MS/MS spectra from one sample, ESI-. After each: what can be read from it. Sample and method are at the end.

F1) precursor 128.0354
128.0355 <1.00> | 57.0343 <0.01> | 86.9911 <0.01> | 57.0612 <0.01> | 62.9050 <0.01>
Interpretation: Tentative composition C5H6NO3-. It comes off at 10.8 min. Energy setting: 40.

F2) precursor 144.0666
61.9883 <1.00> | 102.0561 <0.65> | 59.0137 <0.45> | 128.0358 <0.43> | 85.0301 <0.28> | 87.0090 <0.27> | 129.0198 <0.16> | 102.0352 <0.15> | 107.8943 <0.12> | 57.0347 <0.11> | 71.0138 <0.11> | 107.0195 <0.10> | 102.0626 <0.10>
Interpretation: Tentative composition C6H10NO3-. It comes off at 10.9 min. Energy setting: 40.
Peak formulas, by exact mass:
  128.0358: C5H6NO3-
  102.0561: C4H8NO2-
  87.0090: C3H3O3-
  85.0301: C4H5O2-
  71.0138: C3H3O2-
  59.0137: C2H3O2-
  57.0347: C3H5O-

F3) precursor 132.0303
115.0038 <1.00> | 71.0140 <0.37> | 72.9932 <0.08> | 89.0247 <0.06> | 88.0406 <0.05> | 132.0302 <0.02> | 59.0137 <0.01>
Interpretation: Losses from the precursor: NH3 to 115.0038. Low-mass fragments fit 115.0038 C4H3O4-, 89.0247 C3H5O3-, 72.9932 C2HO3-, 71.0140 C3H3O2-. It comes off at 11.3 min. Energy setting: 40.

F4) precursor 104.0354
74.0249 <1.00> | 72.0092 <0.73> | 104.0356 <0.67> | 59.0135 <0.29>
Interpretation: [M-H]- of C3H7NO3, probably SERINE, NC(CO)C(=O)O. Likely class: Carboxylic acids and derivatives. It comes off at 11.3 min. Energy setting: 40.
Peak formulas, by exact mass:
  104.0356: precursor
  74.0249: C2H4NO2- glycinate
  72.0092: C2H2NO2-
  59.0135: C2H3O2- acetate or sugar cross-ring ion
Chance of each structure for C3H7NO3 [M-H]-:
  89% SERINE, NC(CO)C(=O)O
  11% not listed

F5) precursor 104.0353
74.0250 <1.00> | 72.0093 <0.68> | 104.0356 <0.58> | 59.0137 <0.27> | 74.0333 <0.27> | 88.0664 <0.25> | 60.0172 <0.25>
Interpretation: [M-H]- of C3H7NO3, probably SERINE, NC(CO)C(=O)O. It comes off at 11.5 min. Energy setting: 40.
Peak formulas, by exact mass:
  104.0356: precursor
  74.0250: C2H4NO2- glycinate
  72.0093: C2H2NO2-
  59.0137: C2H3O2- acetate or sugar cross-ring ion
Chance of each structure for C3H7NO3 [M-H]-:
  86% SERINE, NC(CO)C(=O)O
  14% not listed

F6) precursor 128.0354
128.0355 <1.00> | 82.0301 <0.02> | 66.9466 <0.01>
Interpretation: Composition C5H6NO3-; not identified further. This scan alone may not settle the call. It comes off at 11.6 min. Energy setting: 40.
Peak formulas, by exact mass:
  128.0355: precursor
  82.0301: C4H4NO-

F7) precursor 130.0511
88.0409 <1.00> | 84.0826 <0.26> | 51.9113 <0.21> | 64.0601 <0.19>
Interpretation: Tentative composition C5H8NO3-. The spectrum may be mixed. It comes off at 11.7 min. Energy setting: 40.
Peak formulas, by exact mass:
  88.0409: C3H6NO2-

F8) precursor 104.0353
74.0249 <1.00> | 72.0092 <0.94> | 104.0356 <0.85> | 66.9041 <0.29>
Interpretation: [M-H]- of C3H7NO3, probably SERINE, NC(CO)C(=O)O. This scan alone may not settle the call. It comes off at 11.7 min. Energy setting: 40.
Peak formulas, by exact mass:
  104.0356: precursor
  74.0249: C2H4NO2- glycinate
  72.0092: C2H2NO2-
Chance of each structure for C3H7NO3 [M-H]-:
  83% SERINE, NC(CO)C(=O)O
  17% not listed

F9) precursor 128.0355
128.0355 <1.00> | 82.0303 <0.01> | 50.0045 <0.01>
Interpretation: Composition C5H6NO3-; not identified further. Likely class: Carboxylic acids and derivatives. This scan alone may not settle the call. It comes off at 11.8 min. Energy setting: 40.
Peak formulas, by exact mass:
  128.0355: precursor
  82.0303: C4H4NO-
  50.0045: C3N-

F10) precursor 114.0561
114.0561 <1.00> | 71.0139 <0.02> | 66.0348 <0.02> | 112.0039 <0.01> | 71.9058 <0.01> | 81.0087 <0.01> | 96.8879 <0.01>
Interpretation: Composition C5H8NO2-; not identified further. This scan alone may not settle the call. It comes off at 11.8 min. Energy setting: 40.
Peak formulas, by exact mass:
  114.0561: precursor
  71.0139: C3H3O2-
  66.0348: C4H4N-

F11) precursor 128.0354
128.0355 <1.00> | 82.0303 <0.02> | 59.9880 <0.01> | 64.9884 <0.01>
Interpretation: Tentative composition C5H6NO3-. It comes off at 12.0 min. Energy setting: 40.

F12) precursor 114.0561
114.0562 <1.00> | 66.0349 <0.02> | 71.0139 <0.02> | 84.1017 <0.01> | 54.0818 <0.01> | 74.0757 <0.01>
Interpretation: Tentative composition C5H8NO2-. It comes off at 12.4 min. Energy setting: 40.
Peak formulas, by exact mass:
  114.0562: precursor
  71.0139: C3H3O2-
  66.0349: C4H4N-

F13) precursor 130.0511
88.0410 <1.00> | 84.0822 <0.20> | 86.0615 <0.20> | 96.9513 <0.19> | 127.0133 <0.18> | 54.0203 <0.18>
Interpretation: Composition C5H8NO3-; not identified further. This scan alone may not settle the call. The spectrum may be mixed. It comes off at 12.5 min. Energy setting: 40.
Peak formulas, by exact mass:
  88.0410: C3H6NO2-
  86.0615: C4H8NO-

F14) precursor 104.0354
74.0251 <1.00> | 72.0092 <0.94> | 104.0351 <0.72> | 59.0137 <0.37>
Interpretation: [M-H]- of C3H7NO3, probably SERINE, NC(CO)C(=O)O. It comes off at 12.5 min. Energy setting: 40.
Peak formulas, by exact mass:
  104.0351: precursor
  74.0251: C2H4NO2- glycinate
  72.0092: C2H2NO2-
  59.0137: C2H3O2- acetate or sugar cross-ring ion
Chance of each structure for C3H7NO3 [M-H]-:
  89% SERINE, NC(CO)C(=O)O
  11% not listed

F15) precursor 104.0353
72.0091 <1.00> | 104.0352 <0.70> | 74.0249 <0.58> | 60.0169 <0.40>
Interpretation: [M-H]- of C3H7NO3, probably SERINE, NC(CO)C(=O)O. Likely class: Carboxylic acids and derivatives. It comes off at 12.9 min. Energy setting: 40.
Peak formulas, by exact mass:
  104.0352: precursor
  74.0249: C2H4NO2- glycinate
  72.0091: C2H2NO2-
Chance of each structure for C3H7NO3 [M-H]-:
  89% SERINE, NC(CO)C(=O)O
  11% not listed

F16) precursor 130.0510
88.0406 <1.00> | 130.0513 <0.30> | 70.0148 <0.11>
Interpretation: Composition C5H8NO3-; not identified further. This scan alone may not settle the call. The spectrum may be mixed. It comes off at 13.4 min. Energy setting: 40.
Peak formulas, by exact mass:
  130.0513: precursor
  88.0406: C3H6NO2-

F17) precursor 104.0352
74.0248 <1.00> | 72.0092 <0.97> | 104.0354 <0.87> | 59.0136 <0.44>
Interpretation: [M-H]- of C3H7NO3, probably SERINE, NC(CO)C(=O)O. It comes off at 14.1 min. Energy setting: 40.
Peak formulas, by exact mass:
  104.0354: precursor
  74.0248: C2H4NO2- glycinate
  72.0092: C2H2NO2-
  59.0136: C2H3O2- acetate or sugar cross-ring ion
Chance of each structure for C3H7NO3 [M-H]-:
  88% SERINE, NC(CO)C(=O)O
  12% not listed

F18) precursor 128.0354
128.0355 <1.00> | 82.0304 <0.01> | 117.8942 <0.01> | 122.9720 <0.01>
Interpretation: Tentative composition C5H6NO3-. It comes off at 14.2 min. Energy setting: 40.

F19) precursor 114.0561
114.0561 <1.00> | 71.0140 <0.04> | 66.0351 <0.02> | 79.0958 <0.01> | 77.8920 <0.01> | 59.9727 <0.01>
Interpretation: Tentative composition C5H8NO2-. It comes off at 14.2 min. Energy setting: 40.
Peak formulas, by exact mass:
  114.0561: precursor
  71.0140: C3H3O2-
  66.0351: C4H4N-

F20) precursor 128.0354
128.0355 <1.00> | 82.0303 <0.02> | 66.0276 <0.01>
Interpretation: Composition C5H6NO3-; not identified further. This scan alone may not settle the call. It comes off at 14.5 min. Energy setting: 40.
Peak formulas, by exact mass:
  128.0355: precursor
  82.0303: C4H4NO-

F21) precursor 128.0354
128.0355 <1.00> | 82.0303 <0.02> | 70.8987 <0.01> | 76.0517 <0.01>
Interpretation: Tentative composition C5H6NO3-. It comes off at 14.7 min. Energy setting: 40.

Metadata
Species: Mus musculus
Acquired on: Thermo Q Exactive Orbitrap
Sample: material: tumor interstitial fluid (pancreatic ductal adenocarcinoma); genotype: myeloid Arg1 knockout (LysM-Cre; Arg1fl/fl); chromatography: HILIC; XBridge Amide (100 x 4.6mm,3.5um)
Dataset: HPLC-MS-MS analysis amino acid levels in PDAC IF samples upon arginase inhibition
